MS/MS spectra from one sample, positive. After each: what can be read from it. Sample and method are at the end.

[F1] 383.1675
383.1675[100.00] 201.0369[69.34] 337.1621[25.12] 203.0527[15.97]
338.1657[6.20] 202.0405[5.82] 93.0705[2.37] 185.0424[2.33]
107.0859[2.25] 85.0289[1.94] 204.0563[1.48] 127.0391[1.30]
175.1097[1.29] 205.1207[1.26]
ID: C17H28NaO8+; most likely C17H28O8 as [M+Na]+. No structure assigned. (p = 0.82). RT 3.0 min.
Fragment ions: 201.0369 = C6H10NaO6+ | 203.0527 = C6H12NaO6+ | 337.1621 = C16H26NaO6+ (loss of CH2O2) | 383.1675 = C17H28NaO8+ precursor

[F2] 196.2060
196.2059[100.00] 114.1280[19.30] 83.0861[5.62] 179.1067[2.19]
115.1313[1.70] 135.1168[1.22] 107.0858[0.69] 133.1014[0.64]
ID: Likely N,N-Dicyclohexylmethylamine, CN(C1CCCCC1)C1CCCCC1 (C13H25N, [M+H]+). Class: Organonitrogen compounds. (p = 0.88). RT 2.5 min.
Chance of each structure for C13H25N [M+H]+: N,N-Dicyclohexylmethylamine, CN(C1CCCCC1)C1CCCCC1, p=88% | N-hept-6-enylcyclohexanamine, C=CCCCCCNC1CCCCC1, p=5% | none of these, p=7%
Fragment ions: 83.0861 = C6H11+ (*C1CCCCC1) | 114.1280 = C7H16N+ (*N(C)C1CCCCC1) | 196.2059 = C13H26N+ precursor

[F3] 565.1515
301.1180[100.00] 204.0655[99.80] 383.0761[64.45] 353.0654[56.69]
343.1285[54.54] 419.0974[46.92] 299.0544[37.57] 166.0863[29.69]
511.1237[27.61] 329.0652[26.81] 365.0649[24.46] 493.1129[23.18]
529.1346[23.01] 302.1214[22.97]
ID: No annotation. RT 2.6 min.

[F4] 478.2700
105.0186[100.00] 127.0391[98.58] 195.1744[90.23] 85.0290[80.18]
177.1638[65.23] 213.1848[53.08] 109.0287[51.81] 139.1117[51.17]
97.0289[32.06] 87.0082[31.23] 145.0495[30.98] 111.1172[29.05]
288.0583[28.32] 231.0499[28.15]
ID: Fragments with one fitting formula: 111.1172 C8H15+, 109.0287 C6H5O2+, 105.0186 C3H5O4+, 97.0289 C5H5O2+, 87.0082 C3H3O3+, 85.0290 C4H5O2+. Formula candidates: C28H36N3O4+, score 0.21. RT 3.0 min.

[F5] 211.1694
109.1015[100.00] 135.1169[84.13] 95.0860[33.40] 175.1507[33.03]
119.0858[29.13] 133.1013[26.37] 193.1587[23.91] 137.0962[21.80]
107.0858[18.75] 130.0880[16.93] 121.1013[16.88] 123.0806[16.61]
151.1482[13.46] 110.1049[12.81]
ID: C13H23O2+; most likely C13H22O2 as [M+H]+. No structure assigned. (p = 0.82). RT 3.0 min.
Fragment ions: 95.0860 = C7H11+ | 107.0858 = C8H11+ | 109.1015 = C8H13+ | 121.1013 = C9H13+ (loss of C4H10O2) | 123.0806 = C8H11O+ (loss of C5H12O) | 133.1013 = C10H13+ (loss of C3H10O2) | 135.1169 = C10H15+ (loss of C3H8O2) | 137.0962 = C9H13O+ (loss of C4H10O) | 151.1482 = C11H19+ (loss of C2H4O2) | 193.1587 = C13H21O+ (loss of H2O)

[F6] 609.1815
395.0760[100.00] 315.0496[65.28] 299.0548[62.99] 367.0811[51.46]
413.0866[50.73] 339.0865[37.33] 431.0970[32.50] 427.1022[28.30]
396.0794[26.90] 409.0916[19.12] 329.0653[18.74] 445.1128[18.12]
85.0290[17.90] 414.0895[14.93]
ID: The ion is C28H33O15+. (p = 0.99). RT 3.1 min.
Fragment ions: 85.0290 = C4H5O2+ | 299.0548 = C16H11O6+ | 315.0496 = C16H11O7+ | 329.0653 = C17H13O7+ | 339.0865 = C19H15O6+ | 367.0811 = C20H15O7+ | 413.0866 = C21H17O9+ | 427.1022 = C22H19O9+ | 431.0970 = C21H19O10+ | 445.1128 = C22H21O10+

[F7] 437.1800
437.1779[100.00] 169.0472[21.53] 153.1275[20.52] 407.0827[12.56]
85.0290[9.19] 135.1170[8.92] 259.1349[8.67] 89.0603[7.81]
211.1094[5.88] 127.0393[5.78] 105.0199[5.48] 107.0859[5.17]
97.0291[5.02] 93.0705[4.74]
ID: Fragments with one fitting formula: 135.1170 C10H15+, 127.0393 C6H7O3+, 107.0859 C8H11+, 97.0291 C5H5O2+, 93.0705 C7H9+, 89.0603 C4H9O2+, 85.0290 C4H5O2+. RT 2.8 min.

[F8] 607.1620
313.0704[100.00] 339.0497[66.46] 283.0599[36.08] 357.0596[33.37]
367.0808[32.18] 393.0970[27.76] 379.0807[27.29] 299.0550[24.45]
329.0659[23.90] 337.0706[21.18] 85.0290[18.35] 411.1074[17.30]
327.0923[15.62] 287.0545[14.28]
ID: Fragments with one fitting formula: 85.0290 C4H5O2+. Formula candidates: C35H27O10+, score 0.17. RT 2.7 min.

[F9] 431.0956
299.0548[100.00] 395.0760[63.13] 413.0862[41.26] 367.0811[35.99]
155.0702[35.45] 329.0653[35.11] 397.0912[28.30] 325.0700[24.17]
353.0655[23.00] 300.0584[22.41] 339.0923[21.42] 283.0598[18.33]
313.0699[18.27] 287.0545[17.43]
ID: C21H19O10+; most likely C21H18O10 as [M+H]+. No structure assigned. Class: Flavonoids. (p = 0.88). RT 3.0 min.
Chance of each structure for C21H18O10 [M+H]+: Derhamnosylmaysin, CC1OC(c2c(O)cc3oc(-c4ccc(O)c(O)c4)cc(=O)c3c2O)C(O)C(O)C1=O, p=12% | none of these, p=88%
Fragment ions: 155.0702 = C8H11O3+ | 283.0598 = C16H11O5+ | 287.0545 = C15H11O6+ | 299.0548 = C16H11O6+ | 313.0699 = C17H13O6+ | 325.0700 = C18H13O6+ | 329.0653 = C17H13O7+ | 353.0655 = C19H13O7+ (loss of C2H6O3) | 367.0811 = C20H15O7+ (loss of CH2O2 + H2O) | 395.0760 = C21H15O8+ (loss of 2 H2O) | 413.0862 = C21H17O9+ (loss of H2O)

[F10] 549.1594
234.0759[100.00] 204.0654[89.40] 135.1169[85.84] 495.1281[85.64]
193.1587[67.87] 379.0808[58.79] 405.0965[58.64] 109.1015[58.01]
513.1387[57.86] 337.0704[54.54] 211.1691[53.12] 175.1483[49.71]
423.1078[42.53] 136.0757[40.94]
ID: C26H29O13+; most likely C26H28O13 as [M+H]+. No structure assigned. Class: Flavonoids. (p = 0.72). RT 2.5 min.
Fragment ions: 109.1015 = C8H13+ | 135.1169 = C10H15+ | 175.1483 = C13H19+ | 193.1587 = C13H21O+ | 337.0704 = C19H13O6+ | 405.0965 = C23H17O7+ | 423.1078 = C23H19O8+ | 495.1281 = C26H23O10+ (loss of 3 H2O) | 513.1387 = C26H25O11+ (loss of 2 H2O)

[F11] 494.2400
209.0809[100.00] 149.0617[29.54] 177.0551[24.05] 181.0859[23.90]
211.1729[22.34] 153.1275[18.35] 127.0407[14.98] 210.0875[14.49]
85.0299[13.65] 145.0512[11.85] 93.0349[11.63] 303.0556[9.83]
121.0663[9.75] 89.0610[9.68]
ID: Ion formula probably C25H36NO9+. This scan alone may not settle the call. (p = 0.71). RT 2.9 min.
Fragment ions: 153.1275 = C10H17O+ | 177.0551 = C10H9O3+ | 181.0859 = C10H13O3+ | 209.0809 = C11H13O4+

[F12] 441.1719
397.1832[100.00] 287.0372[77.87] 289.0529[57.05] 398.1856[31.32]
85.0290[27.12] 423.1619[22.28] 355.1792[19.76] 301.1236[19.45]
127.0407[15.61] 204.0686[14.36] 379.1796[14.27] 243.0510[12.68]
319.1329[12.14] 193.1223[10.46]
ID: C19H30NaO10+; most likely C19H30O10 as [M+Na]+. No structure assigned. This scan alone may not settle the call. (p = 0.93). RT 2.7 min.
Chance of each structure for C19H30O10 [M+Na]+: CC(C)C1=CC(OC2OC(COC(=O)CC(=O)O)C(O)C(O)C2O)C(C)(O)CC1, p=15% | C=CC(C)(O)CCC=C(C)COC1OC(COC(=O)CC(=O)O)C(O)C(O)C1O (in silico), p=4% | none of these, p=81%
Fragment ions: 85.0290 = C4H5O2+ | 193.1223 = C12H17O2+ | 243.0510 = C10H11O7+ | 287.0372 = C9H12NaO9+ | 289.0529 = C9H14NaO9+ | 397.1832 = C18H30NaO8+ (loss of CO2) | 423.1619 = C19H28NaO9+ (loss of H2O)

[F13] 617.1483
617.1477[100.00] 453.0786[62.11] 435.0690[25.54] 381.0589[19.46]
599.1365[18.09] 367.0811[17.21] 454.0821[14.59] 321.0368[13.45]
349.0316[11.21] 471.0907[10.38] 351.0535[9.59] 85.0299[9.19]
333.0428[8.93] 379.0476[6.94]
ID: [M+Na]+ of C27H30O15; probably 2''-O-rhamnosylisoorietin, CC1OC(OC2C(c3c(O)cc4oc(-c5ccc(O)c(O)c5)cc(=O)c4c3O)OC(CO)C(O)C2O)C(O)C(O)C1O or a near isomer. (p = 0.84). RT 2.9 min.
Chance of each structure for C27H30O15 [M+Na]+: 2''-O-rhamnosylisoorietin, CC1OC(OC2C(c3c(O)cc4oc(-c5ccc(O)c(O)c5)cc(=O)c4c3O)OC(CO)C(O)C2O)C(O)C(O)C1O, p=32% | Orientin 2''-O-rhamnoside, CC1OC(OC2C(c3c(O)cc(O)c4c(=O)cc(-c5ccc(O)c(O)c5)oc34)OC(CO)C(O)C2O)C(O)C(O)C1O, p=4% | none of these, p=64%
Fragment ions: 321.0368 = C16H10NaO6+ | 333.0428 = C10H14NaO11+ | 349.0316 = C17H10NaO7+ | 351.0535 = C10H16NaO12+ | 379.0476 = C11H16NaO13+ | 381.0589 = C18H14NaO8+ | 435.0690 = C21H16NaO9+ | 453.0786 = C21H18NaO10+ | 471.0907 = C21H20NaO11+ | 599.1365 = C27H28NaO14+ (loss of H2O) | 617.1477 = C27H30NaO15+ precursor

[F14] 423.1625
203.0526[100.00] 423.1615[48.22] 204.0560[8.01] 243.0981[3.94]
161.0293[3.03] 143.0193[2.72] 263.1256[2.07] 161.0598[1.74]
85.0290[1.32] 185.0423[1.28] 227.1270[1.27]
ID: C19H28NaO9+; most likely C19H28O9 as [M+Na]+. No structure assigned. (p = 0.85). RT 2.5 min.
Fragment ions: 203.0526 = C6H12NaO6+ | 423.1615 = C19H28NaO9+ precursor

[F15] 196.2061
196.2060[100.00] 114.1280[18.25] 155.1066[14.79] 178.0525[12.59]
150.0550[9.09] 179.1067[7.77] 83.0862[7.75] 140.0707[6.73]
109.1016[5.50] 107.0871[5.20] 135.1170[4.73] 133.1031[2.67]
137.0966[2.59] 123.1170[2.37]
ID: [M+H]+ of C13H25N; best candidate, uncertain: N,N-Dicyclohexylmethylamine, CN(C1CCCCC1)C1CCCCC1. RT 2.7 min.

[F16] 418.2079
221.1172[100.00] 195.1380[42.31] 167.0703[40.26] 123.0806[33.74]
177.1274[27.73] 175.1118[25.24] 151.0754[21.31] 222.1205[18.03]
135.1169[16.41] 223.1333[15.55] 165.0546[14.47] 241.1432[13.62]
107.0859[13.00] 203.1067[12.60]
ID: C19H32NO9+; most likely C19H28O9 as [M+NH4]+. No structure assigned. This scan alone may not settle the call. (p = 0.86). RT 2.5 min.
Fragment ions: 107.0859 = C8H11+ | 123.0806 = C8H11O+ | 135.1169 = C10H15+ | 151.0754 = C9H11O2+ | 165.0546 = C9H9O3+ | 167.0703 = C9H11O3+ | 175.1118 = C12H15O+ | 177.1274 = C12H17O+ | 195.1380 = C12H19O2+ | 203.1067 = C13H15O2+ | 221.1172 = C13H17O3+ | 223.1333 = C13H19O3+ | 241.1432 = C13H21O4+

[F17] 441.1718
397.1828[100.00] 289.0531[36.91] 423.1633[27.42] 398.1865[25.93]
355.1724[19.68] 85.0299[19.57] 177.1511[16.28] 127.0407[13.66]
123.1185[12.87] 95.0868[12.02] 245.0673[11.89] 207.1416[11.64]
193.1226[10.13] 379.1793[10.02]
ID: Losses from the precursor: H2O to 423.1633, CO2 to 397.1828, C3H2O3 to 355.1724. RT 2.8 min.

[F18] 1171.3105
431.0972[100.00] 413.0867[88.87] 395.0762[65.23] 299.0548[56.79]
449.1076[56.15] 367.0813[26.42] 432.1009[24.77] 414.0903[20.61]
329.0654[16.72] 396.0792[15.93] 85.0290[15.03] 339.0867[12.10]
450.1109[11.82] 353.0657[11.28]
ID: Ion formula probably C54H59O29+. Another ion of the same compound would help confirm this. (p = 0.87). RT 2.8 min.
Fragment ions: 85.0290 = C4H5O2+ | 299.0548 = C16H11O6+ | 329.0654 = C17H13O7+ | 339.0867 = C19H15O6+ | 353.0657 = C19H13O7+ | 367.0813 = C20H15O7+ | 395.0762 = C21H15O8+ | 413.0867 = C21H17O9+ | 431.0972 = C21H19O10+ | 449.1076 = C21H21O11+

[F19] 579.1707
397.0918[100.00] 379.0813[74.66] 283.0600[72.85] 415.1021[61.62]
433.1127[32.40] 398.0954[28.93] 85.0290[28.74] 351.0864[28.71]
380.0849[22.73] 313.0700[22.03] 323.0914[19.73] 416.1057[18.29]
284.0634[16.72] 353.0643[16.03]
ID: [M+H]+ of C27H30O14; probably isovitexin 2''-O-rhamnoside, CC1OC(OC2C(c3c(O)cc4oc(-c5ccc(O)cc5)cc(=O)c4c3O)OC(CO)C(O)C2O)C(O)C(O)C1O or a near isomer. (p = 0.70). RT 3.1 min.
Fragment ions: 85.0290 = C4H5O2+ | 283.0600 = C16H11O5+ | 313.0700 = C17H13O6+ | 323.0914 = C19H15O5+ | 351.0864 = C20H15O6+ | 397.0918 = C21H17O8+ | 415.1021 = C21H19O9+ | 433.1127 = C21H21O10+

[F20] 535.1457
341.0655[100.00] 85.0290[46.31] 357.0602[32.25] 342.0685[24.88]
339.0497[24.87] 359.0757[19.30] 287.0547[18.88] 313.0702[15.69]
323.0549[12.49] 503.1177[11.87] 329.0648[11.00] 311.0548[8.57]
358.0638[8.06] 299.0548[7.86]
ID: The ion is C25H27O13+. This scan alone may not settle the call. (p = 0.90). RT 3.0 min.
Fragment ions: 85.0290 = C4H5O2+ | 287.0547 = C15H11O6+ | 299.0548 = C16H11O6+ | 311.0548 = C17H11O6+ | 313.0702 = C17H13O6+ | 323.0549 = C18H11O6+ | 329.0648 = C17H13O7+ | 339.0497 = C18H11O7+ | 341.0655 = C18H13O7+ | 357.0602 = C18H13O8+ | 359.0757 = C18H15O8+ | 503.1177 = C24H23O12+ (loss of CH4O)

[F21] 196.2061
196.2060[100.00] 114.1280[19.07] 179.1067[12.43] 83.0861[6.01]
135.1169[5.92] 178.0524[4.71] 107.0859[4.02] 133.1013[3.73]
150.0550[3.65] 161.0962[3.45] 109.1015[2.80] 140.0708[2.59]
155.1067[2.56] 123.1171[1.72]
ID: [M+H]+ of C13H25N; best candidate, uncertain: N,N-Dicyclohexylmethylamine, CN(C1CCCCC1)C1CCCCC1. RT 2.6 min.

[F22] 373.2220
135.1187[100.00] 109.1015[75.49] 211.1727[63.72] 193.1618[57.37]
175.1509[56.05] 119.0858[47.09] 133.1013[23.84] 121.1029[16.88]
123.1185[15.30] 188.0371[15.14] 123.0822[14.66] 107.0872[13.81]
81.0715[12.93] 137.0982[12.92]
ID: Ion formula probably C19H33O7+. The call may need more than this one scan. Much of the strong signal is not assigned to this ion. RT 2.8 min.

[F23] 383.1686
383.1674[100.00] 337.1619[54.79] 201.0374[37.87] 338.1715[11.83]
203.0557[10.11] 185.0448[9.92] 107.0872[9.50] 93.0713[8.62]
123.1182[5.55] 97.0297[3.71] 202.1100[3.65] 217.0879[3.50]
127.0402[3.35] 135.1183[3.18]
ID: C17H28NaO8+; most likely C17H28O8 as [M+Na]+. No structure assigned. (p = 0.79). RT 2.9 min.
Fragment ions: 127.0402 = C6H7O3+ | 185.0448 = C8H9O5+ | 201.0374 = C6H10NaO6+ | 203.0557 = C8H11O6+ | 337.1619 = C16H26NaO6+ (loss of CH2O2) | 383.1674 = C17H28NaO8+ precursor

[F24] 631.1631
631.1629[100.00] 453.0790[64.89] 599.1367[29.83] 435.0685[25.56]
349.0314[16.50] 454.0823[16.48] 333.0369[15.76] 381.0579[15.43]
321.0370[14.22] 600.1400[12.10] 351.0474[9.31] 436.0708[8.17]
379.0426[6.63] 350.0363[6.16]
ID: Tentatively COc1cc2oc(-c3ccc(O)c(O)c3)cc(=O)c2c(O)c1C1OC(CO)C(O)C(O)C1OC1OC(C)C(O)C(O)C1O or a related isomer (C28H32O15, [M+Na]+). (p = 0.50). RT 3.0 min.
Fragment ions: 321.0370 = C16H10NaO6+ | 333.0369 = C17H10NaO6+ | 349.0314 = C17H10NaO7+ | 351.0474 = C17H12NaO7+ | 379.0426 = C18H12NaO8+ | 381.0579 = C18H14NaO8+ | 435.0685 = C21H16NaO9+ | 453.0790 = C21H18NaO10+ | 599.1367 = C27H28NaO14+ (loss of CH4O) | 631.1629 = C28H32NaO15+ precursor

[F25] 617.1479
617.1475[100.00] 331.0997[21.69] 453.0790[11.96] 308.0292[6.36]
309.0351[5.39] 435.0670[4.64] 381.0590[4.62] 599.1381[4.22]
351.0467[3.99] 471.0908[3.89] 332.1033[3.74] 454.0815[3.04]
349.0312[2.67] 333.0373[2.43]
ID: [M+Na]+ of C27H30O15; probably 2''-O-rhamnosylisoorietin, CC1OC(OC2C(c3c(O)cc4oc(-c5ccc(O)c(O)c5)cc(=O)c4c3O)OC(CO)C(O)C2O)C(O)C(O)C1O or a near isomer. (p = 0.78). RT 2.7 min.
Fragment ions: 308.0292 = C15H9NaO6+• | 331.0997 = C12H20NaO9+ | 333.0373 = C17H10NaO6+ | 349.0312 = C17H10NaO7+ | 351.0467 = C17H12NaO7+ | 381.0590 = C18H14NaO8+ | 453.0790 = C21H18NaO10+ | 471.0908 = C21H20NaO11+ | 599.1381 = C27H28NaO14+ (loss of H2O) | 617.1475 = C27H30NaO15+ precursor

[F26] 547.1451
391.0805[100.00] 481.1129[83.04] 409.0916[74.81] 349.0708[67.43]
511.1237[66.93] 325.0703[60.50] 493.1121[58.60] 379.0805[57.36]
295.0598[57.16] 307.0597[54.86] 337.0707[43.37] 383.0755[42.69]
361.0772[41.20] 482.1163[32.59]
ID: The ion is C26H27O13+. Class: Flavonoids. (p = 1.00). RT 3.0 min.
Fragment ions: 295.0598 = C17H11O5+ | 307.0597 = C18H11O5+ | 325.0703 = C18H13O6+ | 337.0707 = C19H13O6+ | 349.0708 = C20H13O6+ | 361.0772 = C14H17O11+ | 379.0805 = C21H15O7+ | 383.0755 = C20H15O8+ | 409.0916 = C22H17O8+ | 481.1129 = C25H21O10+ (loss of CH6O3) | 493.1121 = C26H21O10+ (loss of 3 H2O) | 511.1237 = C26H23O11+ (loss of 2 H2O)

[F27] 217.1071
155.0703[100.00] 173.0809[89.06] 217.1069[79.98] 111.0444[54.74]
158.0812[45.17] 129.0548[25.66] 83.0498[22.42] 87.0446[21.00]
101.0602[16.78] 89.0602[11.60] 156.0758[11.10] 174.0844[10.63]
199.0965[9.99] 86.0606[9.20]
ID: Tentatively Lactone G (AA-DEG), O=C1CCCCC(=O)OCCOCCO1 or a related isomer (C10H16O5, [M+H]+). (p = 0.61). RT 2.6 min.
Chance of each structure for C10H16O5 [M+H]+: Lactone G (AA-DEG), O=C1CCCCC(=O)OCCOCCO1, p=31% | none of these, p=69%
Fragment ions: 83.0498 = C5H7O+ | 87.0446 = C4H7O2+ | 89.0602 = C4H9O2+ | 101.0602 = C5H9O2+ | 111.0444 = C6H7O2+ | 129.0548 = C6H9O3+ (loss of C4H8O2) | 155.0703 = C8H11O3+ (loss of C2H6O2) | 173.0809 = C8H13O4+ (loss of C2H4O) | 199.0965 = C10H15O4+ (loss of H2O) | 217.1069 = C10H17O5+ precursor

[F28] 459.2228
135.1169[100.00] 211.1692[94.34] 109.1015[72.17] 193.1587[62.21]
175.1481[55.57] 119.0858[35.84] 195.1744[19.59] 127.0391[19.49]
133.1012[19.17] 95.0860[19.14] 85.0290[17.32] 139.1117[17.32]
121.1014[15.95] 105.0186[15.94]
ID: Tentatively CC1=CC(=O)CC(C)(C)C1CCC(C)OC1OC(COC(=O)CC(=O)O)C(O)C(O)C1O or a related isomer (C22H34O10, [M+H]+). Class: Fatty Acyls. (p = 0.68). RT 3.1 min.
Chance of each structure for C22H34O10 [M+H]+: CC1=CC(=O)CC(C)(C)C1CCC(C)OC1OC(COC(=O)CC(=O)O)C(O)C(O)C1O, p=68% | none of these, p=32%
Fragment ions: 85.0290 = C4H5O2+ | 95.0860 = C7H11+ | 105.0186 = C3H5O4+ | 109.1015 = C8H13+ | 119.0858 = C9H11+ | 121.1014 = C9H13+ | 127.0391 = C6H7O3+ | 133.1012 = C10H13+ | 135.1169 = C10H15+ | 139.1117 = C9H15O+ | 175.1481 = C13H19+ | 193.1587 = C13H21O+ | 195.1744 = C13H23O+ | 211.1692 = C13H23O2+

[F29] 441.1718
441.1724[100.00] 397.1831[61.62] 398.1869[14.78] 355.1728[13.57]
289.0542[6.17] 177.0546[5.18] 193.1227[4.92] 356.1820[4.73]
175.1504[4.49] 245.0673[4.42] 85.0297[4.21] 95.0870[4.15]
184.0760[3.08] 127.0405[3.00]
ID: C19H30NaO10+; most likely C19H30O10 as [M+Na]+. No structure assigned. (p = 0.87). RT 2.9 min.
Fragment ions: 177.0546 = C10H9O3+ | 193.1227 = C12H17O2+ | 245.0673 = C10H13O7+ | 289.0542 = C9H14NaO9+ | 355.1728 = C16H28NaO7+ (loss of C3H2O3) | 397.1831 = C18H30NaO8+ (loss of CO2) | 441.1724 = C19H30NaO10+ precursor

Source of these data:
Source: Zea mays
Instrument: Q-Exactive
Study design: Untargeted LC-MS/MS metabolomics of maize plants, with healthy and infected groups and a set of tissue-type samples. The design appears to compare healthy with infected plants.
Method: Q-Exactive LC-MS/MS
Health: infected
Dataset: 3D-Maize I
Repository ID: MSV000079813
